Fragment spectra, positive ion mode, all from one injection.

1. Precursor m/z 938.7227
105.0697, 0.968 (C8H9+)
121.1013, 0.906 (C9H13+)
129.0699, 0.970 (C10H9+)
131.0858, 0.966 (C10H11+)
217.8103, 0.830
499.9610, 0.897
587.5927, 0.849
619.4701, 1.000 (C41H63O4+)
Result: Best ion formula, uncertain: C61H96NO6+. Retention 19.3 min. Collision energy 30.

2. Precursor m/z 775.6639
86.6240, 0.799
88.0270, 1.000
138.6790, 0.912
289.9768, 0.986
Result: Best ion formula, uncertain: C48H88NO6+. The selected precursor is its M+1 isotope peak. Retention 19.3 min. Collision energy 30.

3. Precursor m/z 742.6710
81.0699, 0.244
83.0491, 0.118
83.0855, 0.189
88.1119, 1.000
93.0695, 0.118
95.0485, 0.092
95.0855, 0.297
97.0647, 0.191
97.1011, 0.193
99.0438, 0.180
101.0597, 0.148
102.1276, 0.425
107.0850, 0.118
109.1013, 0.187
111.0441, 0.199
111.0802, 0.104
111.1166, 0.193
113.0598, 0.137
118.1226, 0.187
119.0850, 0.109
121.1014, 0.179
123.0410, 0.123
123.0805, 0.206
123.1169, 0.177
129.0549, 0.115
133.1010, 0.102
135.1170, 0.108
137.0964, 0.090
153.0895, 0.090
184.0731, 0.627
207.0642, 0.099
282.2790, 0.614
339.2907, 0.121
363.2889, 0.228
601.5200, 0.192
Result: By mass alone: 135.1170 C10H15+, 133.1010 C10H13+, 123.1169 C9H15+, 123.0805 C8H11O+, 121.1014 C9H13+, 119.0850 C9H11+, 118.1226 C6H16NO+, 113.0598 C6H9O2+, 111.1166 C8H15+, 111.0802 C7H11O+, 111.0441 C6H7O2+, 109.1013 C8H13+, 107.0850 C8H11+, 102.1276 C6H16N+, 101.0597 C5H9O2+, 99.0438 C5H7O2+, 97.1011 C7H13+, 97.0647 C6H9O+, 95.0855 C7H11+, 95.0485 C6H7O+, 93.0695 C7H9+, 88.1119 C5H14N+, 83.0855 C6H11+, 83.0491 C5H7O+, 81.0699 C6H9+. Retention 19.3 min. Collision energy 30.

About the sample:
Species: Caenorhabditis elegans
Instrument: Thermo Orbitrap ID-X Tribrid
Sample: medium: NGM plates with OP50, 51 mM NaCl; method: positive mode lipidomics, C18; material: whole worms (day 1 adults); time: day 1 adult; genotype: osm-8(dr170) mutant; sample source: C.Elegans tissue
Project: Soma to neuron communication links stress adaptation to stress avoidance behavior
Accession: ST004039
